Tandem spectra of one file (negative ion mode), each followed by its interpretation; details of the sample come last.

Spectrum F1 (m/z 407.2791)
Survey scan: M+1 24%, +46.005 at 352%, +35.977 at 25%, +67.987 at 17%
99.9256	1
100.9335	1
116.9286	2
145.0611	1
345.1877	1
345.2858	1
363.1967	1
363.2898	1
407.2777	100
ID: Likely formula C24H40O5 ([M-H]-, ion C24H39O5-). RT = 5.9 min Energy setting: 30.

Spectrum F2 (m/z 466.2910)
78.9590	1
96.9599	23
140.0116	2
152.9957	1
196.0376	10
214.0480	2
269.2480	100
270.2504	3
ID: No confident match or formula. The spectrum may be mixed. RT = 5.9 min Energy setting: 30.

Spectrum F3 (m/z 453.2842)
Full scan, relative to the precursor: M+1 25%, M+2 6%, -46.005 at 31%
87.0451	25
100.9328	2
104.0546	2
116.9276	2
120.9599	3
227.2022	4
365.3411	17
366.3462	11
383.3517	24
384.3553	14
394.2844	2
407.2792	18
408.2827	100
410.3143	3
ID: The ion is C25H41O7-. Much of the strong signal is not assigned to this ion. RT = 5.9 min Energy setting: 30.

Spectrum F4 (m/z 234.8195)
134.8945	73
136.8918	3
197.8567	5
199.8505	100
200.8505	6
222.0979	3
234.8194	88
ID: Likely inorganic or metal-containing ion. RT = 5.9 min Energy setting: 30.

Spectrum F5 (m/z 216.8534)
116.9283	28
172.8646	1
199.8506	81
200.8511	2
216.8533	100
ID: Likely inorganic or metal-containing ion. RT = 5.9 min Energy setting: 30.

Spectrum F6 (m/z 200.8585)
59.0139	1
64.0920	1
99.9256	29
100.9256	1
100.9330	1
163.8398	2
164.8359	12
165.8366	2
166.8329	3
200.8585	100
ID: Likely inorganic or metal-containing ion. RT = 5.9 min Energy setting: 30.

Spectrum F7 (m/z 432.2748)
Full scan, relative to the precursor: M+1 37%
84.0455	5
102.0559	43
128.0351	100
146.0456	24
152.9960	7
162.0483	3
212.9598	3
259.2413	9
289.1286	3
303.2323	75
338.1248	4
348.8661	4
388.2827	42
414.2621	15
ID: Candidate ion formulas, none certain: C25H38NO5- (56% of fragment height). Top candidate: [M-H]- of C25H39NO5. Assuming C25H38NO5-: fragment formulas: 303.2323 C20H31O2-, 146.0456 C5H8NO4-, 128.0351 C5H6NO3-, 102.0559 C4H8NO2-, 84.0455 C4H6NO-. Mass differences fit C5H7NO3 to 303.2323. RT = 5.9 min Energy setting: 30.

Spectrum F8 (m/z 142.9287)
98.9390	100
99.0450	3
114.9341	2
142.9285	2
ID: Likely inorganic or metal-containing ion. RT = 5.9 min Energy setting: 30.

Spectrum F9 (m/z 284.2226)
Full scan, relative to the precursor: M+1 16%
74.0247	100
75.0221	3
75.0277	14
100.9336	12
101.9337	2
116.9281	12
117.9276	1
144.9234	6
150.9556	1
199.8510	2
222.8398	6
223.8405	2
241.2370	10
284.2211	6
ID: Candidate ion formulas, none certain: C16H30NO3- (27% of fragment height). RT = 5.9 min Energy setting: 30.

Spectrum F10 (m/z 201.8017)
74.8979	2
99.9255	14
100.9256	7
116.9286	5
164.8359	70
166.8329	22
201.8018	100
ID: Likely inorganic or metal-containing ion. RT = 5.9 min Energy setting: 30.

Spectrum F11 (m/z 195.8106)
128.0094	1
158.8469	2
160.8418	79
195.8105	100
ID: Likely inorganic or metal-containing ion. A better scan would help confirm this. RT = 5.9 min Energy setting: 30.

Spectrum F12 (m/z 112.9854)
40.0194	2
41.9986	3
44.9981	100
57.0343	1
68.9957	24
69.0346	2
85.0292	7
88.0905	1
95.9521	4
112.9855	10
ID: The ion is C2F3O2-. Much of the strong signal is not assigned to this ion. RT = 5.9 min Energy setting: 30.

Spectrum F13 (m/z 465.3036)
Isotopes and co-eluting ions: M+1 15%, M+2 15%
96.9599	5	HO4S-
140.0116	1
196.0376	11
214.0480	2
269.2478	100	C17H33O2- (loss of C10H12O2S)
270.2513	3
465.3033	4	C27H45O4S- (precursor)
ID: Tentatively cholesterol sulfate, CC(C)CCCC(C)C1CCC2C3CC=C4CC(OS(=O)(=O)O)CCC4(C)C3CCC12C or a related isomer (C27H46O4S, [M-H]-). RT = 5.9 min Energy setting: 30.

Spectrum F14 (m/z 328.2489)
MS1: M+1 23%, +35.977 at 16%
72.0457	4
74.0247	100	C2H4NO2-
80.9652	2
116.0351	79	C4H6NO3-
136.9091	3
146.9235	3
199.8520	2
254.2484	3
266.2473	3
280.2288	3
298.2398	8
310.2386	3
328.2484	20	C18H34NO4- (precursor)
ID: Likely 3-hydroxyhexadecanoyl glycine, CCCCCCCCCCCCCC(O)CC(=O)NCC(=O)O or a close isomer (C18H35NO4, [M-H]-). Likely class: Carboxylic acids and derivatives. RT = 5.9 min Energy setting: 30.
Possible structures for C18H35NO4 [M-H]- (probability): 85% 3-hydroxyhexadecanoyl glycine, CCCCCCCCCCCCCC(O)CC(=O)NCC(=O)O | 15% none of these

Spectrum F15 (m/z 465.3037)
96.9600	5	HO4S-
140.0111	1
196.0378	10
214.0481	2
269.2480	100	C17H33O2- (loss of C10H12O2S)
270.2518	3
465.3035	3	C27H45O4S- (precursor)
ID: Tentatively cholesterol sulfate, CC(C)CCCC(C)C1CCC2C3CC=C4CC(OS(=O)(=O)O)CCC4(C)C3CCC12C or a related isomer (C27H46O4S, [M-H]-). RT = 5.9 min Energy setting: 30.

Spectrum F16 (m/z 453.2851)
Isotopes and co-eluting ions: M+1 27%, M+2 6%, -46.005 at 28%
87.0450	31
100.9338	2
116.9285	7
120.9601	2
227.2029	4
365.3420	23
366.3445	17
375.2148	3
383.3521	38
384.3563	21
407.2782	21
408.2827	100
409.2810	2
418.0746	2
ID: The ion is C25H41O7-. Much of the strong signal is not assigned to this ion. RT = 5.9 min Energy setting: 30.

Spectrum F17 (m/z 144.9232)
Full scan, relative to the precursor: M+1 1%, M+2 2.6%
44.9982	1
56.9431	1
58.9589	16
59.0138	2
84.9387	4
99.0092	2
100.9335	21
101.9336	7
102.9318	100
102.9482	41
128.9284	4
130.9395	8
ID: Likely inorganic or metal-containing ion. RT = 5.9 min Energy setting: 30.

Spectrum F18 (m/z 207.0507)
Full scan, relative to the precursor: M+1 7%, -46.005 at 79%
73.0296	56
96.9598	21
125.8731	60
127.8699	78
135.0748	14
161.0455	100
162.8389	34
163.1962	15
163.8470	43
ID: The ion is C7H11O7-. Much of the strong signal is not assigned to this ion. RT = 5.9 min Energy setting: 30.

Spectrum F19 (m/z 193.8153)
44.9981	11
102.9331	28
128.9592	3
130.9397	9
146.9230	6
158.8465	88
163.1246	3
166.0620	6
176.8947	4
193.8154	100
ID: Likely inorganic or metal-containing ion. RT = 5.9 min Energy setting: 30.

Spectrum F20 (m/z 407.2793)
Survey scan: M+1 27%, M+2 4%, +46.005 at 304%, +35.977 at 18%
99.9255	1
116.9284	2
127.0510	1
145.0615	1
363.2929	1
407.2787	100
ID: Likely formula C24H40O5 ([M-H]-, ion C24H39O5-). RT = 5.9 min Energy setting: 30.

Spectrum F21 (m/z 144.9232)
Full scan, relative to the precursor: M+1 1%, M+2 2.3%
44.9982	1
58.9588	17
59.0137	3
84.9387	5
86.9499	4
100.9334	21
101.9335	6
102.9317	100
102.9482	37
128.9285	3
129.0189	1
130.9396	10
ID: Likely inorganic or metal-containing ion. RT = 5.9 min Energy setting: 30.

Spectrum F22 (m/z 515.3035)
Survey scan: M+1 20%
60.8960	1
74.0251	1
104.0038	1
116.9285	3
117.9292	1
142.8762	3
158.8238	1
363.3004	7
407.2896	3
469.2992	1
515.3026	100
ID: Mass differences fit CH2O2 to 469.2992. RT = 5.9 min Energy setting: 30.

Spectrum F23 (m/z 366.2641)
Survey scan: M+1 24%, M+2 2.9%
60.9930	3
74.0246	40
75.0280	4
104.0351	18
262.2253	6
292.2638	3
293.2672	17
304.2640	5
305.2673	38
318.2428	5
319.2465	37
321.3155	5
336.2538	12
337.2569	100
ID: The ion is C21H36NO4-. Much of the strong signal is not assigned to this ion. RT = 6.0 min Energy setting: 30.

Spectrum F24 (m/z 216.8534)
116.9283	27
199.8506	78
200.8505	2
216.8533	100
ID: Likely inorganic or metal-containing ion. RT = 6.0 min Energy setting: 30.

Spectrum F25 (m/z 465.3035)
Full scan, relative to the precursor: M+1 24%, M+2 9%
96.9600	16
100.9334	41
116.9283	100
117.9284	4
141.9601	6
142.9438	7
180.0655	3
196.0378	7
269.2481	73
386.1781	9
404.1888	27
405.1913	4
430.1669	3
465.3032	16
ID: The ion is C27H45O4S-. Much of the strong signal is not assigned to this ion. RT = 6.0 min Energy setting: 30.

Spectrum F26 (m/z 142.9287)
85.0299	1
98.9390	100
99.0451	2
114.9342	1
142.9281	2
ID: Likely inorganic or metal-containing ion. RT = 6.0 min Energy setting: 30.

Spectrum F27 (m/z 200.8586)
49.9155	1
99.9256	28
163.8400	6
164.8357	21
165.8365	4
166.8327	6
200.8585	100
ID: Likely inorganic or metal-containing ion. RT = 6.0 min Energy setting: 30.

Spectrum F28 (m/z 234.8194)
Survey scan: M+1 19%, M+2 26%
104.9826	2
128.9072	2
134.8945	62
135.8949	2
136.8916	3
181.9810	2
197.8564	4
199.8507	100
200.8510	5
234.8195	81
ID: Likely inorganic or metal-containing ion. RT = 6.0 min Energy setting: 30.

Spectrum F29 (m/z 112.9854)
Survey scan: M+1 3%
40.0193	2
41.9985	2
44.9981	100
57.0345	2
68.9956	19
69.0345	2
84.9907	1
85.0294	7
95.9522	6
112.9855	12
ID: The ion is C2F3O2-. Much of the strong signal is not assigned to this ion. RT = 6.0 min Energy setting: 30.

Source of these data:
Sample origin: Mus musculus
MS platform: Thermo Orbitrap Exploris 120
This injection: extract: 80% methanol-water; time: 8 weeks; strain: C57BL/6J; treatment: saline control (gavage); dose: 0 mg/kg; material: ileal contents
Title: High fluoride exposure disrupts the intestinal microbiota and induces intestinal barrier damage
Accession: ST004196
